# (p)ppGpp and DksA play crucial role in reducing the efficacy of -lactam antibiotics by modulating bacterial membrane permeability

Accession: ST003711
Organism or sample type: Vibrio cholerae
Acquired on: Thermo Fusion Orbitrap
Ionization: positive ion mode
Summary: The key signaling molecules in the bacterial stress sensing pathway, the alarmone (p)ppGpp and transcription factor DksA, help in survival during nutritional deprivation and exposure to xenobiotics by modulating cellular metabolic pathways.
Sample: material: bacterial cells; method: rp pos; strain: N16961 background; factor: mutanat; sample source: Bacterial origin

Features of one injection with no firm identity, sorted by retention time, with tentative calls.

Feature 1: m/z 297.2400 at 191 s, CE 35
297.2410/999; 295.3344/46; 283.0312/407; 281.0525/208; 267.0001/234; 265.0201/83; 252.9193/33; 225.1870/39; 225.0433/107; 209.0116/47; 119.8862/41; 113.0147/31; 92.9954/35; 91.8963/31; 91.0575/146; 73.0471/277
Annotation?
Ion formula C16H34NaO3+; adduct and structure open. Another ion of the same compound would help confirm this. Some main peaks are unassigned, so the spectrum may be mixed.

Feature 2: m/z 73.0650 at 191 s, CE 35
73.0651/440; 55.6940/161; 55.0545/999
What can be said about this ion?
Ion formula C4H9O+; adduct and structure open. This scan alone may not settle the call. (p = 0.98).
Annotated peaks: 55.0545 = C4H7+ (H2O lost); 73.0651 = C4H9O+ (precursor)
Ranked candidates for C4H8O [M+H]+: 2-methylpropanal, CC(C)C=O, p=13%; Butanone, CCC(C)=O, p=6%; Butanal, CCCC=O, p=3%; something else, p=78%

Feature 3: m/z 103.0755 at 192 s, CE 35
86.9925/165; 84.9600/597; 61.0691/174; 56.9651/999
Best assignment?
Ion C5H11O2+, likely [M+H]+ of C5H10O2; structure open. Some main peaks are unassigned, so the spectrum may be mixed. The spectrum may be mixed.

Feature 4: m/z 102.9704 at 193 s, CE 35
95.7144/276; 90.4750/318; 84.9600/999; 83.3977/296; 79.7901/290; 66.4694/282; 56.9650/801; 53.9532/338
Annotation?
Likely inorganic or metal-containing ion. This scan alone may not settle the call. (p = 0.78)

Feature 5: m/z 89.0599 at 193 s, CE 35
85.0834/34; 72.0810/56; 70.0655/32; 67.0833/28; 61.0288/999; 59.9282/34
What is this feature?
Tentatively Ethyl acetate, CCOC(C)=O or a related isomer (C4H8O2, [M+H]+). (p = 0.51).
Annotated peaks: 61.0288 = C2H5O2+ (C2H4 lost)
Ranked candidates for C4H8O2 [M+H]+: Ethyl acetate, CCOC(C)=O, p=48%; something else, p=52%

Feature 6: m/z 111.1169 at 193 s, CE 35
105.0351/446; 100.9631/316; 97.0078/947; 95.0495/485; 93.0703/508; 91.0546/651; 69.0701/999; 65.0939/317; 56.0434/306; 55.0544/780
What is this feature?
Ion formula C8H15+; adduct and structure open. Some main peaks are unassigned, so the spectrum may be mixed. The spectrum may be mixed.

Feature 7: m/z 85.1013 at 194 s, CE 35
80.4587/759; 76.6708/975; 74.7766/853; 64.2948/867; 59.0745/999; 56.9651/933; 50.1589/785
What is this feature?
Ion formula probably C6H13+. This scan alone may not settle the call. Some main peaks are unassigned, so the spectrum may be mixed. The spectrum may be mixed.

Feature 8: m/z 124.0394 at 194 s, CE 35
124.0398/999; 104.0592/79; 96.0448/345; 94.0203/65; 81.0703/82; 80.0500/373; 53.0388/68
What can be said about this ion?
Likely nicotinic acid, O=C(O)c1cccnc1 (C6H5NO2, [M+H]+). Likely class: Pyridines and derivatives. (p = 0.73).
Annotated peaks: 53.0388 = C4H5+ (C2HNO2 lost); 80.0500 = C5H6N+ (CO2 lost); 96.0448 = C5H6NO+ (CO lost); 124.0398 = C6H6NO2+ (precursor)
Ranked candidates for C6H5NO2 [M+H]+: nicotinic acid, O=C(O)c1cccnc1, p=73%; Isonicotinic acid, O=C(O)c1ccncc1, p=7%; 1,4-dihydrofuro[3,4-b]pyrrol-6-one, O=C1OCc2cc[nH]c21, p=3%; something else, p=17%

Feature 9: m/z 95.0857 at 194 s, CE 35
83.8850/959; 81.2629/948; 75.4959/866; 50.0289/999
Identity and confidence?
Ion formula C7H11+; adduct and structure open. This scan alone may not settle the call. Some main peaks are unassigned, so the spectrum may be mixed.

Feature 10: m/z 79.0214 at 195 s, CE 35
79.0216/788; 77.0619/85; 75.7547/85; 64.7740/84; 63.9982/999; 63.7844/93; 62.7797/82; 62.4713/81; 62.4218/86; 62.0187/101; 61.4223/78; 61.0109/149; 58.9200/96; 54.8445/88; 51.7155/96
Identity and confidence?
Likely Dimethyl sulfoxide, C[S+](C)[O-] (C2H6OS, [M+H]+). (p = 0.90).
Annotated peaks: 61.0109 = C2H5S+ (H2O lost); 79.0216 = C2H7OS+ (precursor)
Ranked candidates for C2H6OS [M+H]+: Dimethyl sulfoxide, C[S+](C)[O-], p=90%; something else, p=10%

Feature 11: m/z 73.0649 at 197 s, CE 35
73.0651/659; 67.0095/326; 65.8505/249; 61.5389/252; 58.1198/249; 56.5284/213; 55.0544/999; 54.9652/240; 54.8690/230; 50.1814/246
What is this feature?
Ion formula C4H9O+; adduct and structure open. Some main peaks are unassigned, so the spectrum may be mixed.

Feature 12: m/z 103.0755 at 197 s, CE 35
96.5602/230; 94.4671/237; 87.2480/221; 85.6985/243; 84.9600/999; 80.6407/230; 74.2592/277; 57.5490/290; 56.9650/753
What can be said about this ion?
Ion formula probably C5H11O2+. This scan alone may not settle the call. Some main peaks are unassigned, so the spectrum may be mixed. The spectrum may be mixed.

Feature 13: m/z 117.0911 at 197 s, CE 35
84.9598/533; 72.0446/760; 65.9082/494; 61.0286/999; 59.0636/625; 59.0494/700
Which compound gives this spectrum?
Ion formula C6H13O2+; adduct and structure open. Some main peaks are unassigned, so the spectrum may be mixed. The spectrum may be mixed.

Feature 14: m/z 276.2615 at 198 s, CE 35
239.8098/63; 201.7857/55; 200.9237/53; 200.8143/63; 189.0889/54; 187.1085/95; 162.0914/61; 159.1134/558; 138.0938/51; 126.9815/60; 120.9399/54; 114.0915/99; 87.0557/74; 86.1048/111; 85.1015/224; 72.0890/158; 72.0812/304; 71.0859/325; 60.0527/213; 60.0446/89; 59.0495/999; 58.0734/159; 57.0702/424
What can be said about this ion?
Ion C16H35O3+, likely [M+H]+ of C16H34O3; structure open. What was isolated is the M+1 isotope of that ion. (p = 0.92)

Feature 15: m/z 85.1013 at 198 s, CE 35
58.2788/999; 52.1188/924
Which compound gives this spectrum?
Ion formula probably C6H13+. This scan alone may not settle the call. Some main peaks are unassigned, so the spectrum may be mixed. The spectrum may be mixed.

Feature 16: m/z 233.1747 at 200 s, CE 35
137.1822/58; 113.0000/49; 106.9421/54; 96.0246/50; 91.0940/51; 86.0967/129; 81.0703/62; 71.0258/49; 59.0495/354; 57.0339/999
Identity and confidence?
Low-mass fragments fit 86.0967 C5H12N+, 59.0495 C3H7O+, 57.0339 C3H5O+.

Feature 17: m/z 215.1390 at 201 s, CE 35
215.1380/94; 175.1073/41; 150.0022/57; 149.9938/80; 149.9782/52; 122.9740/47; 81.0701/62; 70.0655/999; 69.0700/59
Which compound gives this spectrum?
Ion formula probably C10H19N2O3+. Likely class: Carboxylic acids and derivatives. (p = 0.90).
Annotated peaks: 69.0700 = C5H9+ (C5H10N2O3 lost); 70.0655 = C4H8N+ (C6H11NO3 lost); 81.0701 = C6H9+ (C4H10N2O3 lost); 215.1380 = C10H19N2O3+ (precursor)

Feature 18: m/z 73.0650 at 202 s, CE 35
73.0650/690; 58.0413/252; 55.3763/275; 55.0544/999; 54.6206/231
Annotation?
Ion C4H9O+, likely [M+H]+ of C4H8O; structure open. Likely class: Organooxygen compounds. (p = 0.95).
Annotated peaks: 55.0544 = C4H7+ (H2O lost); 73.0650 = C4H9O+ (precursor)
Ranked candidates for C4H8O [M+H]+: Butanone, CCC(C)=O, p=47%; 2-methylpropanal, CC(C)C=O, p=11%; something else, p=42%

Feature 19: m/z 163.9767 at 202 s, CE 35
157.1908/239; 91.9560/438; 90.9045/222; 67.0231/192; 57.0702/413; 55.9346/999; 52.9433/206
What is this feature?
Likely inorganic or metal-containing ion. This scan alone may not settle the call. (p = 0.78)
